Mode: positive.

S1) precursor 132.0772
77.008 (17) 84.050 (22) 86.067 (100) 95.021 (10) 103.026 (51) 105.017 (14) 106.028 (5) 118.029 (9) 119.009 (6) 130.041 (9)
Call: The ion is C4H10N3O2+. This scan alone may not settle the call. Much of the strong signal is not assigned to this ion. Retention time: 24 s.

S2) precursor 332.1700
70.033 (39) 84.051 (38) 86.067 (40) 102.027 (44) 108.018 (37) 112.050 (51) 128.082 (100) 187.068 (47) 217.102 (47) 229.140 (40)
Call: Low-mass fragments fit 128.082 C5H10N3O+. Retention time: 71 s.

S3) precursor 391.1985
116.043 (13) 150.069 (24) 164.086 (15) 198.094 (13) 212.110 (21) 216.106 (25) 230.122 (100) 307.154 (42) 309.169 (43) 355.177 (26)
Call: Mass differences fit 2 H2O to 355.177. Retention time: 95 s.

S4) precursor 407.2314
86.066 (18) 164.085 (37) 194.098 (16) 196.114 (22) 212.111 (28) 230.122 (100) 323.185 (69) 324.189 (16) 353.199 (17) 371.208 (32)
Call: Mass differences fit 2 H2O to 371.208, 3 H2O to 353.199. Retention time: 106 s.

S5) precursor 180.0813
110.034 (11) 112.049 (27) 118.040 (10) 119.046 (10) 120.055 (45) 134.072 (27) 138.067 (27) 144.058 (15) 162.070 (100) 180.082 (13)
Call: Mass differences fit H2O to 162.070. Retention time: 154 s.

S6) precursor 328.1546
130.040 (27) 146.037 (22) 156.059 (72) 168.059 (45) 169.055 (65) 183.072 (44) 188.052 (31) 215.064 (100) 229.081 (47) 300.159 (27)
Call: Ion formula probably C19H22NO4+. Much of the strong signal is not assigned to this ion. Retention time: 187 s.

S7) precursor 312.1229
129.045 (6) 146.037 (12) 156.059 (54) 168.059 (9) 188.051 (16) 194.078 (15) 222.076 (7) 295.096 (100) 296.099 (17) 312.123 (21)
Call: Mass differences fit NH3 to 295.096. Candidate ion formulas, none certain: C10H22N3O6S+ (74% of fragment height). Top candidate: [M+H]+ of C10H21N3O6S. If C10H22N3O6S+: fragment formulas: 295.096 C10H19N2O6S+, 194.078 C5H12N3O5+, 168.059 C7H10N3S+, 156.059 C6H10N3S+, 129.045 C8H5N2+. Retention time: 199 s.

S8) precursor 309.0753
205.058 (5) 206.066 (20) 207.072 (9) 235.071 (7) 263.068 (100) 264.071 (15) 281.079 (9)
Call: Ion formula probably C18H13O5+. This scan alone may not settle the call. Retention time: 202 s.

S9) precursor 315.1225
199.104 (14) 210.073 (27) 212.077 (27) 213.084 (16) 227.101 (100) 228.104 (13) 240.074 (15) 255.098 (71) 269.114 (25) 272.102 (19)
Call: Ion formula probably C18H19O5+. This scan alone may not settle the call. Much of the strong signal is not assigned to this ion. Retention time: 215 s.

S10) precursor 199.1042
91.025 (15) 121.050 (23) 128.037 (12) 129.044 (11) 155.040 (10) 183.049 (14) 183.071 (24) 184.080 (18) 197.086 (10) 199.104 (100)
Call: Unassigned. Retention time: 232 s.

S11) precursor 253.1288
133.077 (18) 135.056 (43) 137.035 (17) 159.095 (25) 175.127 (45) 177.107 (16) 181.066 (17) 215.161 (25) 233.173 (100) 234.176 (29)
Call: Not annotated. Retention time: 261 s.

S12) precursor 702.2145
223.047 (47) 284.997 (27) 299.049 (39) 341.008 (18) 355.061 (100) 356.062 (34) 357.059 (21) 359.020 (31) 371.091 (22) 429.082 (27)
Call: Candidate ion formulas, none certain: C32H36N3O15+ (100% of fragment height). Retention time: 412 s.

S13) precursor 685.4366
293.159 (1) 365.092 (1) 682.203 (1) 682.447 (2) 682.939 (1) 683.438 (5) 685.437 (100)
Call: Ion formula probably C42H63NaO4P+. This ion alone may not settle the call. Retention time: 499 s.

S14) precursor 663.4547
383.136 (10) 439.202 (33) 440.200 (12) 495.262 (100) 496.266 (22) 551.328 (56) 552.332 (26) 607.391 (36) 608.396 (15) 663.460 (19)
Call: The ion is C42H64O4P+. This scan alone may not settle the call. Retention time: 508 s.

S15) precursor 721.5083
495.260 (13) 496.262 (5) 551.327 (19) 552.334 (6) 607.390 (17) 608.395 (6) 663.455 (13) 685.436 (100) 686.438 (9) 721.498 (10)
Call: Ion formula probably C44H70N2O4P+. This ion alone may not settle the call. Much of the strong signal is not assigned to this ion. Retention time: 508 s.

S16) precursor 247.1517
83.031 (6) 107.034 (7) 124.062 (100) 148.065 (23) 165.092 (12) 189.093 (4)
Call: No confident match or formula. Retention time: 555 s.

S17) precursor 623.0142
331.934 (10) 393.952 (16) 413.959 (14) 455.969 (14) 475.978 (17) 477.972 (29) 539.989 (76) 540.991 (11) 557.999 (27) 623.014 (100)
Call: Likely inorganic or metal-containing ion. (p = 0.80). Retention time: 599 s.

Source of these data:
Source: Amycolatopsis sp. AA4
Acquired on: impact HD
Extract: 50% methanol in water
Medium: ISP2 agar
Method: C18 reversed phase, positive ESI, Q-TOF (impact HD)
Time: 4 days
Genome: CP024894
Strain: AA4
Data set: Amycolatopsis sp AA4 - small dataset
